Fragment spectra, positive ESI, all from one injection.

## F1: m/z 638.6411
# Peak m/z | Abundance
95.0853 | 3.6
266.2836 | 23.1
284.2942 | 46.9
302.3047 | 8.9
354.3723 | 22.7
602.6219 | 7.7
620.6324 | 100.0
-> Likely the lipid Cer 41:0;O2 (C41H83NO3, [M+H]+). RT = 65.9 min.
Peaks: 266.2836 C18H36N+; 284.2942 C18H38NO+; 302.3047 C18H40NO2+; 354.3723 C23H48NO+; 602.6219 C41H80NO+; 620.6324 C41H82NO2+

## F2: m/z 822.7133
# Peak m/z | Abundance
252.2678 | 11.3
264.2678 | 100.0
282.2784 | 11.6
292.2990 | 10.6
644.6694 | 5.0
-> A weak lead: HexCer 44:1;O2, C50H97NO8, [M+H-H2O]+. RT = 65.9 min.
Peaks: 252.2678 C17H34N+; 264.2678 C18H34N+; 282.2784 C18H36NO+; 292.2990 C20H38N+; 644.6694 C44H86NO+

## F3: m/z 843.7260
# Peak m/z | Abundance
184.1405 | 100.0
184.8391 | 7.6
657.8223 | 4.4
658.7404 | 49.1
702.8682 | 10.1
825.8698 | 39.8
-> Ion formula probably C49H100N2O6P+. A better scan would help confirm this. Some main peaks are unassigned, so the spectrum may be mixed. RT = 65.9 min

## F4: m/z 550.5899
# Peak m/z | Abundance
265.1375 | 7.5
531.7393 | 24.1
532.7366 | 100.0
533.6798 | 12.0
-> Ion formula probably C37H76NO+. RT = 66.2 min

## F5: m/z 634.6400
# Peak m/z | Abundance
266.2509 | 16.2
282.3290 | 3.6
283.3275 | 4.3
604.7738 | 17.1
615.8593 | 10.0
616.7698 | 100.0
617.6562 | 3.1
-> Reads as inorganic or metal-containing ion. A better scan would help confirm this. RT = 66.2 min

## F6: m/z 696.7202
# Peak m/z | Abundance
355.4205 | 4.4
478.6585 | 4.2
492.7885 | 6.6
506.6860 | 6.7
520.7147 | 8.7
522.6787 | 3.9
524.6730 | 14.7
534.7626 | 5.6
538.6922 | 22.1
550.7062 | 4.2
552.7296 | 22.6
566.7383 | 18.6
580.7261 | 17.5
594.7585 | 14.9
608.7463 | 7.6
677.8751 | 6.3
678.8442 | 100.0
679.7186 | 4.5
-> Reads as inorganic or metal-containing ion. A better scan would help confirm this. RT = 66.3 min

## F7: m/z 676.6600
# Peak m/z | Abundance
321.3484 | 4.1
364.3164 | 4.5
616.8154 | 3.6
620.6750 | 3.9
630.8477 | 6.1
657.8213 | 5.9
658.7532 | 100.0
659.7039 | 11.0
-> Ion formula probably C44H86NO3+. A better scan would help confirm this. RT = 66.4 min

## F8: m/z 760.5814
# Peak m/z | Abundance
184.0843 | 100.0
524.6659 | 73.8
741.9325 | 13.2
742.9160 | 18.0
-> Ion formula probably C42H83NO8P+. RT = 66.4 min

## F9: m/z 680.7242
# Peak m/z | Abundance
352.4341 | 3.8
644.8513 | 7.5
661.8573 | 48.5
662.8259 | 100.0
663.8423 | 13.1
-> Reads as inorganic or metal-containing ion. A better scan would help confirm this. RT = 66.5 min

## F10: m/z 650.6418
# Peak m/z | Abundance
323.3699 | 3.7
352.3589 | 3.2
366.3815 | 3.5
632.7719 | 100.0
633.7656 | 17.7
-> Ion formula probably C42H84NO3+. RT = 66.5 min

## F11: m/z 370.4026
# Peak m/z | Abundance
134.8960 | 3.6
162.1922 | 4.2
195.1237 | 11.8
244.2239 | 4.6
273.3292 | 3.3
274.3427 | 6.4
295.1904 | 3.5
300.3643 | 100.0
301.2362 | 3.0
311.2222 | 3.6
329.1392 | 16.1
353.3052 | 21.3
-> The ion is C24H52NO+. A better scan would help confirm this. RT = 66.5 min

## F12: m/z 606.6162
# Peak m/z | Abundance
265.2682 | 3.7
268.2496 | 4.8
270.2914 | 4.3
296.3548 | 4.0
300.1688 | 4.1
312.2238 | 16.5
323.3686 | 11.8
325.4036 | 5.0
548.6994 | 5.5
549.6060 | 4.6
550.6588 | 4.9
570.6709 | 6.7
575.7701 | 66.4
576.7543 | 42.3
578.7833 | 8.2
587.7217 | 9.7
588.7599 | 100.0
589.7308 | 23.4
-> Ion formula probably C40H80NO2+. A better scan would help confirm this. RT = 66.6 min

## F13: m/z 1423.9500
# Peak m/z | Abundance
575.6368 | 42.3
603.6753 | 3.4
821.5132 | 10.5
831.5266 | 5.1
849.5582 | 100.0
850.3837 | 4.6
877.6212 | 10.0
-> Ion formula probably C77H142NaO17P2+. A better scan would help confirm this. Some main peaks are unassigned, so the spectrum may be mixed. RT = 66.6 min

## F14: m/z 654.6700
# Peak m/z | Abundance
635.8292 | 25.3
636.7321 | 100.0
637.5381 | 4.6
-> Reads as inorganic or metal-containing ion. A better scan would help confirm this. RT = 66.6 min

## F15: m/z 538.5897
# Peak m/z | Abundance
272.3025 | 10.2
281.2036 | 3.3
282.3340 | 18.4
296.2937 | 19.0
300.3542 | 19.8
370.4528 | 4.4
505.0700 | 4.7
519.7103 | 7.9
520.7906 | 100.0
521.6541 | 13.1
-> Ion formula probably C36H76NO+. A better scan would help confirm this. RT = 66.7 min

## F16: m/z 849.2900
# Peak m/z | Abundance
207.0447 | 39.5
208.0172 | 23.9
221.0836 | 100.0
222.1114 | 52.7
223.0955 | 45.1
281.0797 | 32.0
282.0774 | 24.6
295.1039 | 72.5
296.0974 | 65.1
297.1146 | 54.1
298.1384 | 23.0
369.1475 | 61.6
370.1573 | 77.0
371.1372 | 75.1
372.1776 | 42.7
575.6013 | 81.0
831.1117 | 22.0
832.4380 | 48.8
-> Reads as siloxane background ion. A better scan would help confirm this. RT = 66.8 min

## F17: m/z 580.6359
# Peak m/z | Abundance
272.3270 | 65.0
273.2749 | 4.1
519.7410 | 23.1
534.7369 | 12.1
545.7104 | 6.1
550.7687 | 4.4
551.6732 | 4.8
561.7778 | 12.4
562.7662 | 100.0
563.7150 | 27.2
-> The ion is C39H82NO+. A better scan would help confirm this. RT = 66.9 min

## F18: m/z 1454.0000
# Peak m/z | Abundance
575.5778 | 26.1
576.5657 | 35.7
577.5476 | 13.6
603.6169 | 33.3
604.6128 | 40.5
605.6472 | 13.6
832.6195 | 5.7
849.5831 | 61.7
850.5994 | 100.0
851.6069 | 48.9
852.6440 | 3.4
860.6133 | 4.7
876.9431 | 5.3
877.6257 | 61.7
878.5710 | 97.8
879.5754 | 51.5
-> Ion formula probably C79H146NaO17P2+. What was isolated is the M+2 isotope of that ion. RT = 66.9 min

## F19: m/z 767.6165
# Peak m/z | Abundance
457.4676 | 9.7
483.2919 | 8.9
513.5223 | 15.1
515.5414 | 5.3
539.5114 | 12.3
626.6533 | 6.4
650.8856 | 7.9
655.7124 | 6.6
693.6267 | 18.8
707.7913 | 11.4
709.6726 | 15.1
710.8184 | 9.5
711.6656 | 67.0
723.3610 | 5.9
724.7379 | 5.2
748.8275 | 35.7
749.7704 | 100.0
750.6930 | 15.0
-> Ion formula probably C47H84NaO6+. This ion alone may not settle the call. Some main peaks are unassigned, so the spectrum may be mixed. RT = 66.9 min

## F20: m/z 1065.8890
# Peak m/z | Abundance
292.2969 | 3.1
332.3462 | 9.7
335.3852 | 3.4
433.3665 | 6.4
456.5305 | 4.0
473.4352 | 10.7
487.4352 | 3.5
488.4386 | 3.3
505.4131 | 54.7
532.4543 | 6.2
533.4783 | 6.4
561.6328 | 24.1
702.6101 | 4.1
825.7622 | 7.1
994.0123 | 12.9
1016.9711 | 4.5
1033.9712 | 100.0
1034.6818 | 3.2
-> Ion formula probably C63H122N2O8P+. Some main peaks are unassigned, so the spectrum may be mixed. RT = 67.0 min

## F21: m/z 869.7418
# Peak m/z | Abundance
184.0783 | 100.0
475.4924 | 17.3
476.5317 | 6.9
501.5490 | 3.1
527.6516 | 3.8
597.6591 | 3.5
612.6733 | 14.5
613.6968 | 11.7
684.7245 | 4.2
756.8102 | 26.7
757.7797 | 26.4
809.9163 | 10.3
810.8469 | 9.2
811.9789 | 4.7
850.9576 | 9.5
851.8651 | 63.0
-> Ion formula probably C51H102N2O6P+. Some main peaks are unassigned, so the spectrum may be mixed. RT = 67.0 min

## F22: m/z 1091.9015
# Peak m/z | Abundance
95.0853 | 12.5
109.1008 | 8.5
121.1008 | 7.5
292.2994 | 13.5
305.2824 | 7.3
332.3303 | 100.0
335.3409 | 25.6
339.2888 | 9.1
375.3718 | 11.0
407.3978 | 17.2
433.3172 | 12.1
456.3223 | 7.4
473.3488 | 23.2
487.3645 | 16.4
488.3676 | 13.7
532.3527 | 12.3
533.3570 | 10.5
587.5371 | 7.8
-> Fragments with one fitting formula: 121.1008 C9H13+, 109.1008 C8H13+, 95.0853 C7H11+. Formula: undetermined. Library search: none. RT = 67.0 min

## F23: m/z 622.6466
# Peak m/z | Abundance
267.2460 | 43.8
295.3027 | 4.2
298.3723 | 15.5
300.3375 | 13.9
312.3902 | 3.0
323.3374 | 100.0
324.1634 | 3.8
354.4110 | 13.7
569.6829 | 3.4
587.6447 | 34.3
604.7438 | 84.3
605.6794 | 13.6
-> Ion formula probably C41H84NO2+. A better scan would help confirm this. Some main peaks are unassigned, so the spectrum may be mixed. RT = 67.0 min

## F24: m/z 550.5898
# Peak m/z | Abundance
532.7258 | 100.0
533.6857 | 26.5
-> Ion formula probably C37H76NO+. A better scan would help confirm this. RT = 67.1 min

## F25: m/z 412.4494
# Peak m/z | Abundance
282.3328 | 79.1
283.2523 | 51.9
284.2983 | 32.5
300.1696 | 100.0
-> Ion formula probably C27H58NO+. Some main peaks are unassigned, so the spectrum may be mixed. RT = 67.2 min

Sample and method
Species: Homo sapiens
Instrument: LTQ Orbitrap Velos
Preparation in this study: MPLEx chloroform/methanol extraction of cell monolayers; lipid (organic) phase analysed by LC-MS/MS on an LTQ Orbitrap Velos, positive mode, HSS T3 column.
Material: primary human airway epithelial cells
Method: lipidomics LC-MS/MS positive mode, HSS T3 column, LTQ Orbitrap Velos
Time: 48 h
Treatment: mock infection
Dataset: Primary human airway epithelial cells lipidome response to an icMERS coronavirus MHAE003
